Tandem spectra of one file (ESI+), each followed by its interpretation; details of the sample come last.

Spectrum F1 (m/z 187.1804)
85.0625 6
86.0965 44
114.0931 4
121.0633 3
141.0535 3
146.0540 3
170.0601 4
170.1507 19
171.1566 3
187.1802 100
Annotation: C10H23N2O+; most likely C10H22N2O as [M+H]+. No structure assigned. A better scan would help confirm this. (p = 0.93). Eluted at 1.0 min.
Peak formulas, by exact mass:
- 86.0965 C5H12N+
- 187.1802 precursor

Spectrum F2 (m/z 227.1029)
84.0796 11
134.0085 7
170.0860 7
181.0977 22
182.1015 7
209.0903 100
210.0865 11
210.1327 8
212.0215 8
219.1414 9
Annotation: Ion formula C10H15N2O4+; adduct and structure open. A better scan would help confirm this. Eluted at 0.6 min.

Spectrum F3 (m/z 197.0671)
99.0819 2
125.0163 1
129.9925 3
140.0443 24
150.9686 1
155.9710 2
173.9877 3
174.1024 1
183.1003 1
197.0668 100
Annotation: [M+H]+ of C7H8N4O3; a weak lead is 1,7-dimethyluric acid, Cn1c(=O)[nH]c2[nH]c(=O)n(C)c2c1=O or something close to it. (p = 0.58). Eluted at 0.8 min.
Ranked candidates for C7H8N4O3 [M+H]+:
- 1,7-dimethyluric acid, Cn1c(=O)[nH]c2[nH]c(=O)n(C)c2c1=O: 45%
- 1,9-dimethyluric acid, Cn1c(=O)[nH]c2c([nH]c(=O)n2C)c1=O: 5%
- something else: 50%
Peak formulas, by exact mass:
- 140.0443 C5H6N3O2+
- 197.0668 precursor

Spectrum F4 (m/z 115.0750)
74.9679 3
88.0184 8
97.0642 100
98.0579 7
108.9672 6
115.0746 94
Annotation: C6H11O2+; most likely C6H10O2 as [M+H]+. No structure assigned. (p = 0.86). Eluted at 0.8 min.
Ranked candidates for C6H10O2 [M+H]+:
- Gamma-Caprolactone, CCC1CCC(=O)O1: 10%
- something else: 90%
Peak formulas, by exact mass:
- 97.0642 C6H9O+
- 115.0746 precursor

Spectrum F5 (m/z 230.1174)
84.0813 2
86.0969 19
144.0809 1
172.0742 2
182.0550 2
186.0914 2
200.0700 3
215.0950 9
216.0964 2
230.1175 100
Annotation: Tentative composition C14H16NO2+. A better scan would help confirm this. Eluted at 0.7 min.

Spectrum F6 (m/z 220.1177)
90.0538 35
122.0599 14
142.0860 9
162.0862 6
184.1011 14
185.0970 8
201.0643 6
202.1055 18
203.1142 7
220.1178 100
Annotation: C9H18NO5+; most likely C9H17NO5 as [M+H]+. No structure assigned. Eluted at 0.6 min.

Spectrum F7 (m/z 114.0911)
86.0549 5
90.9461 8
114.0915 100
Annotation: Tentative composition C6H12NO+. A better scan would help confirm this. Eluted at 1.0 min.

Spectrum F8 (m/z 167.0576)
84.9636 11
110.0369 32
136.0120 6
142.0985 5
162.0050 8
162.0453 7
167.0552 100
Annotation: Tentative composition C6H7N4O2+. A better scan would help confirm this. Eluted at 0.9 min.
